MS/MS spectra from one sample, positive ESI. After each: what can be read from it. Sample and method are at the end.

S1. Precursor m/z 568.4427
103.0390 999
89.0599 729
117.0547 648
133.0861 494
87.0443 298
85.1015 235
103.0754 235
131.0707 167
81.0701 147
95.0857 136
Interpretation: Tentatively CCCCCCCCCCCCCCCOCCOCCOCCOCCOCCOCCOCC(=O)O or a related isomer (C29H58O9, [M+NH4]+). Class: Carboxylic acids and derivatives. (p = 0.65). Retention 685 s.
Peak assignments: 81.0701 = C6H9+; 85.1015 = C6H13+; 87.0443 = C4H7O2+; 89.0599 = C4H9O2+; 95.0857 = C7H11+; 103.0390 = C4H7O3+; 103.0754 = C5H11O2+; 117.0547 = C5H9O3+; 131.0707 = C6H11O3+; 133.0861 = C6H13O3+
Chance of each structure for C29H58O9 [M+NH4]+: CCCCCCCCCCCCCCCOCCOCCOCCOCCOCCOCCOCC(=O)O, p=65%; other, p=35%

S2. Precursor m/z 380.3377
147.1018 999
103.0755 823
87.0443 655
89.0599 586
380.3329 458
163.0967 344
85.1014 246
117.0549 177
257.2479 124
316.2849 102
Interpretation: Ion C20H46NO5+, likely [M+NH4]+ of C20H42O5; structure open. Class: Organooxygen compounds. (p = 0.89). Retention 679 s.
Peak assignments: 85.1014 = C6H13+; 87.0443 = C4H7O2+; 103.0755 = C5H11O2+; 117.0549 = C5H9O3+; 147.1018 = C7H15O3+; 163.0967 = C7H15O4+; 316.2849 = C18H38NO3+; 380.3329 = C20H46NO5+ (precursor)
Chance of each structure for C20H42O5 [M+NH4]+: 3,6,9,12-Tetraoxatetracosan-1-ol, CCCCCCCCCCCCOCCOCCOCCOCCO, p=26%; 1-[2-[2-[2-(2-methoxyethoxy)ethoxy]ethoxy]ethoxy]undecane, CCCCCCCCCCCOCCOCCOCCOCCOC, p=5%; other, p=69%

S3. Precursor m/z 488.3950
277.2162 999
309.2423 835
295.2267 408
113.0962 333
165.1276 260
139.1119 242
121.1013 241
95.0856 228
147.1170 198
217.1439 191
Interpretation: Best ion formula, uncertain: C27H54NO6+. Another ion of the same compound would help confirm this. (p = 0.74). Retention 681 s.
Peak assignments: 95.0856 = C7H11+; 113.0962 = C7H13O+; 121.1013 = C9H13+; 139.1119 = C9H15O+; 147.1170 = C11H15+; 165.1276 = C11H17O+; 217.1439 = C11H21O4+

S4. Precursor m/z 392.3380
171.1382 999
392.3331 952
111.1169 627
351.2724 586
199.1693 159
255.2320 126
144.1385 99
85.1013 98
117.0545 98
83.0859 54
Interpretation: Low-mass fragments fit 171.1382 C10H19O2+, 144.1385 C8H18NO+, 117.0545 C5H9O3+, 111.1169 C8H15+, 85.1013 C6H13+, 83.0859 C6H11+. Retention 688 s.

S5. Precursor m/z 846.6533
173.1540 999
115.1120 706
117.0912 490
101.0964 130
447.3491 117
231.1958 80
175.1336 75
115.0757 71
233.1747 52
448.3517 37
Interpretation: Ion C43H92NO14+, likely [M+NH4]+ of C43H88O14; structure open. Class: Organooxygen compounds. (p = 0.84). Retention 686 s.
Peak assignments: 101.0964 = C6H13O+; 115.0757 = C6H11O2+; 115.1120 = C7H15O+; 117.0912 = C6H13O2+; 173.1540 = C10H21O2+; 175.1336 = C9H19O3+; 231.1958 = C13H27O3+; 233.1747 = C12H25O4+; 447.3491 = C31H45NO+•
Chance of each structure for C43H88O14 [M+NH4]+: CCCCOCC(C)OCC(C)OCC(C)OCC(C)OCC(C)OCC(C)OCC(C)OCC(C)OCC(C)OCC(C)OCC(C)OCC(C)OCC(C)O (in silico), p=17%; CCCCOC(C)COC(C)COC(C)COC(C)COC(C)COC(C)COC(C)COC(C)COC(C)COC(C)COC(C)COC(C)COC(C)CO, p=9%; other, p=74%

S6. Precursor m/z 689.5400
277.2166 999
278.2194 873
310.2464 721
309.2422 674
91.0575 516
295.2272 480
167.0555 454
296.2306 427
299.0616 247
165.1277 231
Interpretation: Low-mass fragments fit 165.1277 C11H17O+. Retention 696 s.

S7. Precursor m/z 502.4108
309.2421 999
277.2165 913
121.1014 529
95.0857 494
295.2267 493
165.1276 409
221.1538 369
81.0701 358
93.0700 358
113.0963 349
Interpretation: Ion C28H56NO6+, likely [M+NH4]+ of C28H52O6; structure open. A better scan would help confirm this. (p = 0.81). Retention 690 s.
Peak assignments: 81.0701 = C6H9+; 93.0700 = C7H9+; 95.0857 = C7H11+; 113.0963 = C7H13O+; 121.1014 = C9H13+; 165.1276 = C11H17O+; 221.1538 = C14H21O2+

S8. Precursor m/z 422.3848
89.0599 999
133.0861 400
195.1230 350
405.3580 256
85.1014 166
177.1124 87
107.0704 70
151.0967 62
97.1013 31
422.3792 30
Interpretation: Tentatively 2-[2-[2-(2-pentadecoxyethoxy)ethoxy]ethoxy]ethanol, CCCCCCCCCCCCCCCOCCOCCOCCOCCO or a related isomer (C23H48O5, [M+NH4]+). Class: Organooxygen compounds. (p = 0.52). Retention 695 s.
Peak assignments: 85.1014 = C6H13+; 107.0704 = C4H11O3+; 151.0967 = C6H15O4+; 195.1230 = C8H19O5+; 405.3580 = C23H49O5+
Chance of each structure for C23H48O5 [M+NH4]+: 2-[2-[2-(2-pentadecoxyethoxy)ethoxy]ethoxy]ethanol, CCCCCCCCCCCCCCCOCCOCCOCCOCCO, p=52%; other, p=48%

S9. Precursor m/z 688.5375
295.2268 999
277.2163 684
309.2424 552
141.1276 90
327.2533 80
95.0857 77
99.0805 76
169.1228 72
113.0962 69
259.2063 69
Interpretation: Formula candidates: C38H74NO9+, score 0.51. Top candidate: [M+H]+ of C38H73NO9. If C38H74NO9+: fragments: 327.2533 C19H35O4+, 309.2424 C19H33O3+, 295.2268 C18H31O3+, 277.2163 C18H29O2+, 259.2063 C18H27O+, 169.1228 C10H17O2+, 141.1276 C9H17O+, 113.0962 C7H13O+, 99.0805 C6H11O+, 95.0857 C7H11+. Retention 686 s.

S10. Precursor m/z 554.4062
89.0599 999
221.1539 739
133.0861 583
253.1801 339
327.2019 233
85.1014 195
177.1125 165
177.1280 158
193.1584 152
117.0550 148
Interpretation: Best ion formula, uncertain: C31H56NO7+. (p = 0.54). Retention 689 s.
Peak assignments: 85.1014 = C6H13+; 117.0550 = C5H9O3+; 177.1280 = C12H17O+; 193.1584 = C13H21O+; 221.1539 = C14H21O2+; 253.1801 = C15H25O3+

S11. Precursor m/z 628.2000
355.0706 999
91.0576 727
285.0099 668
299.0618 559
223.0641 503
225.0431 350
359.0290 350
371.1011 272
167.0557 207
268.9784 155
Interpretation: Likely siloxane background ion. (p = 0.95). Retention 693 s.

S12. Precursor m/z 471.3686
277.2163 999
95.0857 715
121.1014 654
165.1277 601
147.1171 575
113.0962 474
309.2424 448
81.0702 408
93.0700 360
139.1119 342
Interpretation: Formula candidates: C27H51O6+, score 0.84. Top candidate: [M+H]+ of C27H50O6. If C27H51O6+: assigned ions: 309.2424 C19H33O3+, 165.1277 C11H17O+, 147.1171 C11H15+, 139.1119 C9H15O+, 121.1014 C9H13+, 113.0962 C7H13O+, 95.0857 C7H11+, 93.0700 C7H9+, 81.0702 C6H9+. Retention 683 s.

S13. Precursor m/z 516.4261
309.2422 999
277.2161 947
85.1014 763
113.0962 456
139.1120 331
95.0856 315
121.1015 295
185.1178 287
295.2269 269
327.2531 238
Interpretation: Best ion formula, uncertain: C29H58NO6+. Another ion of the same compound would help confirm this. (p = 0.65). Retention 694 s.
Peak assignments: 85.1014 = C6H13+; 95.0856 = C7H11+; 113.0962 = C7H13O+; 121.1015 = C9H13+; 139.1120 = C9H15O+; 185.1178 = C10H17O3+; 277.2161 = C18H29O2+; 327.2531 = C19H35O4+

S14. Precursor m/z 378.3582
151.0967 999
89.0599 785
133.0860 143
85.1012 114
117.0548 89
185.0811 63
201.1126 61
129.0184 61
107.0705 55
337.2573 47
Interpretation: Tentatively 2-[2-(2-pentadecoxyethoxy)ethoxy]ethanol, CCCCCCCCCCCCCCCOCCOCCOCCO or a related isomer (C21H44O4, [M+NH4]+). Class: Organooxygen compounds. (p = 0.64). Retention 693 s.
Peak assignments: 85.1012 = C6H13+; 107.0705 = C4H11O3+; 117.0548 = C5H9O3+; 151.0967 = C6H15O4+
Chance of each structure for C21H44O4 [M+NH4]+: 2-[2-(2-pentadecoxyethoxy)ethoxy]ethanol, CCCCCCCCCCCCCCCOCCOCCOCCO, p=64%; other, p=36%

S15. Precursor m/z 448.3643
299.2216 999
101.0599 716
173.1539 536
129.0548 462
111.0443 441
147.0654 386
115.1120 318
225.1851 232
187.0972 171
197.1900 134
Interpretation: Ion C24H50NO6+, likely [M+NH4]+ of C24H46O6; structure open. (p = 0.92). Retention 687 s.
Peak assignments: 101.0599 = C5H9O2+; 111.0443 = C6H7O2+; 115.1120 = C7H15O+; 129.0548 = C6H9O3+; 147.0654 = C6H11O4+; 173.1539 = C10H21O2+; 187.0972 = C9H15O4+; 197.1900 = C13H25O+; 225.1851 = C14H25O2+

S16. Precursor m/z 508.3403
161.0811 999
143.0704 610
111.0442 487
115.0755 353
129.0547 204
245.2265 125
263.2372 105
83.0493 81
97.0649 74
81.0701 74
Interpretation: Best ion formula, uncertain: C27H51KNO5+. Another ion of the same compound would help confirm this. (p = 0.69). Retention 691 s.
Peak assignments: 81.0701 = C6H9+; 83.0493 = C5H7O+; 97.0649 = C6H9O+; 111.0442 = C6H7O2+; 115.0755 = C6H11O2+; 129.0547 = C6H9O3+; 143.0704 = C7H11O3+; 161.0811 = C7H13O4+; 245.2265 = C18H29+; 263.2372 = C18H31O+

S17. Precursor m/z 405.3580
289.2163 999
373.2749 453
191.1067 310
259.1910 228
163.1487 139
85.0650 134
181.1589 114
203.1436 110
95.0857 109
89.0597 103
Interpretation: Composition C23H49O5+; not identified further. A better scan would help confirm this. Some main peaks are unassigned, so the spectrum may be mixed. Retention 697 s.

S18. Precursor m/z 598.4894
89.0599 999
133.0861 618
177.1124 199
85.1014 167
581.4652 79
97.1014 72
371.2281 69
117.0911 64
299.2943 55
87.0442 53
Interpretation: Tentatively CCCCCCCCCCCCCCCOCCOCCOCCOCCOCCOCCOCCOCCO or a related isomer (C31H64O9, [M+NH4]+). Class: Organooxygen compounds. (p = 0.68). Retention 693 s.
Peak assignments: 85.1014 = C6H13+; 87.0442 = C4H7O2+; 97.1014 = C7H13+; 117.0911 = C6H13O2+; 299.2943 = C19H39O2+; 371.2281 = C16H35O9+
Chance of each structure for C31H64O9 [M+NH4]+: CCCCCCCCCCCCCCCOCCOCCOCCOCCOCCOCCOCCOCCO, p=68%; other, p=32%

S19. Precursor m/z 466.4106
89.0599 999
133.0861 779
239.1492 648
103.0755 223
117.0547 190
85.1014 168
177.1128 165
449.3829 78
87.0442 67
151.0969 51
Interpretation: Tentatively CCCCCCCCCCCCCCCOCCOCCOCCOCCOCCO or a related isomer (C25H52O6, [M+NH4]+). Class: Organooxygen compounds. (p = 0.52). Retention 692 s.
Peak assignments: 85.1014 = C6H13+; 87.0442 = C4H7O2+; 103.0755 = C5H11O2+; 117.0547 = C5H9O3+; 151.0969 = C6H15O4+; 239.1492 = C10H23O6+; 449.3829 = C25H53O6+
Chance of each structure for C25H52O6 [M+NH4]+: CCCCCCCCCCCCCCCOCCOCCOCCOCCOCCO, p=52%; other, p=48%

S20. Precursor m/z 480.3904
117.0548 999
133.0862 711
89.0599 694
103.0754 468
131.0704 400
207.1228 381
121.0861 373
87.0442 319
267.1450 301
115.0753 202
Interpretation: Ion C25H54NO7+, likely [M+NH4]+ of C25H50O7; structure open. A better scan would help confirm this. (p = 0.89). Retention 686 s.
Peak assignments: 87.0442 = C4H7O2+; 103.0754 = C5H11O2+; 115.0753 = C6H11O2+; 117.0548 = C5H9O3+; 121.0861 = C5H13O3+; 131.0704 = C6H11O3+; 207.1228 = C9H19O5+; 267.1450 = C11H23O7+
Chance of each structure for C25H50O7 [M+NH4]+: CCCCCCCCCCCCCCOCCOCCOCCOCCOCC(=O)OC (in silico), p=18%; other, p=82%

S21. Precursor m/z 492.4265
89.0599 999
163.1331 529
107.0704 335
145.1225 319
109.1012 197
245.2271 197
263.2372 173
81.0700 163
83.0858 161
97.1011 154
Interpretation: Tentatively 2-[2-[2-(2-decoxyethoxy)ethoxy]ethoxy]ethyl nonanoate, CCCCCCCCCCOCCOCCOCCOCCOC(=O)CCCCCCCC or a related isomer (C27H54O6, [M+NH4]+). (p = 0.50). Retention 696 s.
Peak assignments: 81.0700 = C6H9+; 83.0858 = C6H11+; 97.1011 = C7H13+; 107.0704 = C4H11O3+; 109.1012 = C8H13+; 145.1225 = C8H17O2+; 163.1331 = C8H19O3+; 245.2271 = C18H29+; 263.2372 = C18H31O+

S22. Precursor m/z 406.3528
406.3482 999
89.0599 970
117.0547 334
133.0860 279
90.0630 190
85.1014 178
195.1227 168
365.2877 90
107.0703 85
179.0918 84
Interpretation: Formula candidates: C22H48NO5+, score 0.74. If C22H48NO5+: fragment formulas: 195.1227 C8H19O5+, 179.0918 C7H15O5+, 117.0547 C5H9O3+, 107.0703 C4H11O3+, 85.1014 C6H13+. Retention 695 s.

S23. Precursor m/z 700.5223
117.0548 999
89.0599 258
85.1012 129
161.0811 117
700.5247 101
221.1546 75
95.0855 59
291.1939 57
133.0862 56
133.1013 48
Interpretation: Low-mass fragments fit 161.0811 C7H13O4+, 133.0862 C6H13O3+, 117.0548 C5H9O3+, 95.0855 C7H11+, 89.0599 C4H9O2+, 85.1012 C6H13+. Retention 687 s.

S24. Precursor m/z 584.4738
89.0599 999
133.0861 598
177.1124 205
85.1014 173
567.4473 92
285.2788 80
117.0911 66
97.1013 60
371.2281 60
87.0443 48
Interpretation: Tentatively CCCCCCCCCCCCCCOCCOCCOCCOCCOCCOCCOCCOCCO or a related isomer (C30H62O9, [M+NH4]+). Class: Organooxygen compounds. (p = 0.65). Retention 678 s.
Peak assignments: 85.1014 = C6H13+; 87.0443 = C4H7O2+; 89.0599 = C4H9O2+; 97.1013 = C7H13+; 117.0911 = C6H13O2+; 133.0861 = C6H13O3+; 177.1124 = C8H17O4+; 285.2788 = C18H37O2+; 371.2281 = C16H35O9+; 567.4473 = C30H63O9+
Chance of each structure for C30H62O9 [M+NH4]+: CCCCCCCCCCCCCCOCCOCCOCCOCCOCCOCCOCCOCCO, p=65%; other, p=35%

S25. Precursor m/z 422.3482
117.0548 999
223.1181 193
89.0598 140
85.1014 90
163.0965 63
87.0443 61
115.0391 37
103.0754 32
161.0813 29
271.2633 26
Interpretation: Tentatively methyl 2-[2-[2-(2-tridecoxyethoxy)ethoxy]ethoxy]acetate, CCCCCCCCCCCCCOCCOCCOCCOCC(=O)OC or a related isomer (C22H44O6, [M+NH4]+). Class: Carboxylic acids and derivatives. (p = 0.62). Retention 683 s.
Peak assignments: 85.1014 = C6H13+; 87.0443 = C4H7O2+; 117.0548 = C5H9O3+; 163.0965 = C7H15O4+; 223.1181 = C9H19O6+
Chance of each structure for C22H44O6 [M+NH4]+: methyl 2-[2-[2-(2-tridecoxyethoxy)ethoxy]ethoxy]acetate, CCCCCCCCCCCCCOCCOCCOCCOCC(=O)OC, p=62%; other, p=38%

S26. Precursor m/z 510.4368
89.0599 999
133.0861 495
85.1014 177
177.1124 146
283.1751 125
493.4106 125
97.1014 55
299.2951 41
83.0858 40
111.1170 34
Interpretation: Tentatively CCCCCCCCCCCCCCCOCCOCCOCCOCCOCCOCCO or a related isomer (C27H56O7, [M+NH4]+). Class: Organooxygen compounds. (p = 0.51). Retention 694 s.
Peak assignments: 85.1014 = C6H13+; 97.1014 = C7H13+; 283.1751 = C12H27O7+; 493.4106 = C27H57O7+
Chance of each structure for C27H56O7 [M+NH4]+: CCCCCCCCCCCCCCCOCCOCCOCCOCCOCCOCCO, p=51%; other, p=49%

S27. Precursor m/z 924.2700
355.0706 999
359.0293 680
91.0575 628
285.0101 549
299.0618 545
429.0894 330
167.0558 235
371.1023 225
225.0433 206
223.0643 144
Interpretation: Likely siloxane background ion. (p = 0.95). Retention 683 s.

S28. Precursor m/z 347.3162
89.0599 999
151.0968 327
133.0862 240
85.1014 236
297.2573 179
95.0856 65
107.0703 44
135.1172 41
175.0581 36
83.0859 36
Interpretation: Likely 2-[2-(2-tetradecoxyethoxy)ethoxy]ethanol, CCCCCCCCCCCCCCOCCOCCOCCO or a close isomer (C20H42O4, [M+H]+). Class: Organooxygen compounds. (p = 0.70). Retention 682 s.
Peak assignments: 85.1014 = C6H13+; 95.0856 = C7H11+; 107.0703 = C4H11O3+; 135.1172 = C10H15+; 151.0968 = C6H15O4+
Chance of each structure for C20H42O4 [M+H]+: 2-[2-(2-tetradecoxyethoxy)ethoxy]ethanol, CCCCCCCCCCCCCCOCCOCCOCCO, p=70%; other, p=30%

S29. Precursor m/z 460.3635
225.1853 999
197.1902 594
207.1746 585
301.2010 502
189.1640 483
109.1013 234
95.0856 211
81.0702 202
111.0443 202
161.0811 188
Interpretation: Ion C25H50NO6+, likely [M+NH4]+ of C25H46O6; structure open. (p = 0.90). Retention 691 s.
Peak assignments: 81.0702 = C6H9+; 95.0856 = C7H11+; 109.1013 = C8H13+; 111.0443 = C6H7O2+; 161.0811 = C7H13O4+; 189.1640 = C14H21+; 197.1902 = C13H25O+; 207.1746 = C14H23O+; 225.1853 = C14H25O2+; 301.2010 = C16H29O5+

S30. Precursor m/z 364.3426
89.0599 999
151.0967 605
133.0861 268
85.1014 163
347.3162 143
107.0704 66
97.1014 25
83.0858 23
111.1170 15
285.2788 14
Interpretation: Tentatively 2-[2-(2-tetradecoxyethoxy)ethoxy]ethanol, CCCCCCCCCCCCCCOCCOCCOCCO or a related isomer (C20H42O4, [M+NH4]+). Class: Organooxygen compounds. (p = 0.61). Retention 681 s.
Peak assignments: 85.1014 = C6H13+; 107.0704 = C4H11O3+; 151.0967 = C6H15O4+; 347.3162 = C20H43O4+
Chance of each structure for C20H42O4 [M+NH4]+: 2-[2-(2-tetradecoxyethoxy)ethoxy]ethanol, CCCCCCCCCCCCCCOCCOCCOCCO, p=61%; other, p=39%

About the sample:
Source given for the study: environmental samples
Acquired on: Q Exactive
Sample: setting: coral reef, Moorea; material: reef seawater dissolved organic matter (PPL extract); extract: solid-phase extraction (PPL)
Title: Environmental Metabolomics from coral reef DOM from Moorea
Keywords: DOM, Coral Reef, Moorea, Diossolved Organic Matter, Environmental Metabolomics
